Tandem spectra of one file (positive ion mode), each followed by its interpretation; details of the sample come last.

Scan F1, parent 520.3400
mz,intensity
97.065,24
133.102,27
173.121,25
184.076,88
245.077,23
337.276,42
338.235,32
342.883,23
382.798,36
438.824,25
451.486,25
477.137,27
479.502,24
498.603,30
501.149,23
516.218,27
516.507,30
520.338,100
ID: Tentative composition C26H51NO7P+. Much of the strong signal is not assigned to this ion. RT = 5.8 min

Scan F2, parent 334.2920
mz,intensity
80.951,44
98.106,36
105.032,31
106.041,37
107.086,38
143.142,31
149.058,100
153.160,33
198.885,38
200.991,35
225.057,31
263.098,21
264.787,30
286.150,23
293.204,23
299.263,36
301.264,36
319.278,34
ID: Tentative composition C18H40NO4+. This scan alone may not settle the call. Much of the strong signal is not assigned to this ion. RT = 5.8 min

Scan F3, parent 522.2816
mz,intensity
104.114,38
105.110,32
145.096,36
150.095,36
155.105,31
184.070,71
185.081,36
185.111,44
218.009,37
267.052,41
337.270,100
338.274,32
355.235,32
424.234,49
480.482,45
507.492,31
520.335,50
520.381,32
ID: Tentative composition C24H45NO9P+. This scan alone may not settle the call. Much of the strong signal is not assigned to this ion. RT = 5.8 min

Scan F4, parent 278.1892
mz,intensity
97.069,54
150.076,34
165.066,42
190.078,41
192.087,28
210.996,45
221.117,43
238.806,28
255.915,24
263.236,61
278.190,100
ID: Tentative composition C20H24N+. This scan alone may not settle the call. Much of the strong signal is not assigned to this ion. RT = 5.8 min

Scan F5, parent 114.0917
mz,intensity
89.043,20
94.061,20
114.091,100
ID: The ion is C6H12NO+. This scan alone may not settle the call. RT = 5.8 min

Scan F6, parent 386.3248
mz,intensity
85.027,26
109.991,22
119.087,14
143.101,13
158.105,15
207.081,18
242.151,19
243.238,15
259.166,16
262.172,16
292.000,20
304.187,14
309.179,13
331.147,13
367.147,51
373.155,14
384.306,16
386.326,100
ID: Tentative composition C22H44NO4+. This scan alone may not settle the call. Much of the strong signal is not assigned to this ion. RT = 6.0 min

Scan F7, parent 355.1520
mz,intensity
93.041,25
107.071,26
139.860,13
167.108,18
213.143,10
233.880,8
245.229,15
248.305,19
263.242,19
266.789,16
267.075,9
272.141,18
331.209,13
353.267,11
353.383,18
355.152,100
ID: Tentative composition C21H23O5+. This spectrum alone may not be enough to confirm it. RT = 6.0 min

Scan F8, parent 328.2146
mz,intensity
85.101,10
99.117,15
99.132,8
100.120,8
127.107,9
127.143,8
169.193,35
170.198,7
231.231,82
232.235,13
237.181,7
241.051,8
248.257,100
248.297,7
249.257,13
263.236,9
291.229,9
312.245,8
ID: Precursor loses SO3 to 248.257. Low-mass fragments fit 99.117 C7H15+, 85.101 C6H13+. RT = 6.0 min

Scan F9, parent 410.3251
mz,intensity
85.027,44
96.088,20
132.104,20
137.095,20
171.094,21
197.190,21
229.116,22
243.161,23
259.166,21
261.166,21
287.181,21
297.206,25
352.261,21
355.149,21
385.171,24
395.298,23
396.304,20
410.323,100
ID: Tentative composition C24H44NO4+. This scan alone may not settle the call. Much of the strong signal is not assigned to this ion. RT = 6.0 min

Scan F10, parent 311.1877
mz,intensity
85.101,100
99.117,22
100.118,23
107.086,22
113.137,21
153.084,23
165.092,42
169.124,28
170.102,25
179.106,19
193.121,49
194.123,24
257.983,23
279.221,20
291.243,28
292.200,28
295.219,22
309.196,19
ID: Low-mass fragments fit 170.102 C6H12N5O+, 169.124 C10H17O2+, 107.086 C8H11+, 99.117 C7H15+, 85.101 C6H13+. Candidate ion formulas, none certain: C16H28N2O2P+ (score 0.12, explains 50%). RT = 6.0 min

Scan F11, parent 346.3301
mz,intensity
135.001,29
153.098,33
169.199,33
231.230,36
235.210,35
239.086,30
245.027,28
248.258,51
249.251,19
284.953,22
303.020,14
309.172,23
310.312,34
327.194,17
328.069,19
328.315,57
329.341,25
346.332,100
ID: Tentative composition C20H44NO3+. This scan alone may not settle the call. Much of the strong signal is not assigned to this ion. RT = 6.0 min

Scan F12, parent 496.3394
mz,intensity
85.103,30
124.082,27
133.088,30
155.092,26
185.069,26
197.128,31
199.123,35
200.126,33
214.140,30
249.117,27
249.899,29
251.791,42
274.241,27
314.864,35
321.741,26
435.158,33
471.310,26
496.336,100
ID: The ion is C24H51NO7P+. This scan alone may not settle the call. Much of the strong signal is not assigned to this ion. RT = 6.1 min

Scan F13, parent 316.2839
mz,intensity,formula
88.077,16,C4H10NO+
95.085,2,
96.088,3,
106.086,54,C4H12NO2+
107.092,6,
108.091,2,
135.068,2,
140.071,2,
149.060,5,
185.028,2,
255.230,13,C16H31O2+ (loss of C2H7NO)
256.238,3,
267.966,2,
298.133,2,
298.275,4,C18H36NO2+ (loss of H2O)
298.311,2,
299.274,2,
316.284,100,C18H38NO3+ (precursor)
ID: Likely N,N-bis(2-hydroxyethyl)tetradecanamide, CCCCCCCCCCCCCC(=O)N(CCO)CCO or a close isomer (C18H37NO3, [M+H]+). Class: Fatty Acyls. Estimated probability 0.70. RT = 6.1 min.
Possible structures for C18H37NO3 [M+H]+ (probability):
  N,N-bis(2-hydroxyethyl)tetradecanamide, CCCCCCCCCCCCCC(=O)N(CCO)CCO, p=0.70
  other, p=0.30

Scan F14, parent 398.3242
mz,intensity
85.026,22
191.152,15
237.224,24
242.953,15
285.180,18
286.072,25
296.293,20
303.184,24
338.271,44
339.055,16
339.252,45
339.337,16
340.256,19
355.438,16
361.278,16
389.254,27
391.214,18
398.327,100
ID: Tentative composition C23H44NO4+. This scan alone may not settle the call. Much of the strong signal is not assigned to this ion. RT = 6.1 min

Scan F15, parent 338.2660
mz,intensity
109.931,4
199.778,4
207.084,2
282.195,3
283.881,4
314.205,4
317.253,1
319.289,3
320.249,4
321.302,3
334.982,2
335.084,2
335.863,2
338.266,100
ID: Tentative composition C18H37NNaO3+. Another ion of the same compound would help confirm this. RT = 6.1 min

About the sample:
Organism or sample type: Homo sapiens
MS platform: maXis
Clinical group: healthy
Treatment: personal products resumed
Material: skin swab, Armpit
Method: C18 positive ESI, maXis Q-TOF
Time: week 9
Project: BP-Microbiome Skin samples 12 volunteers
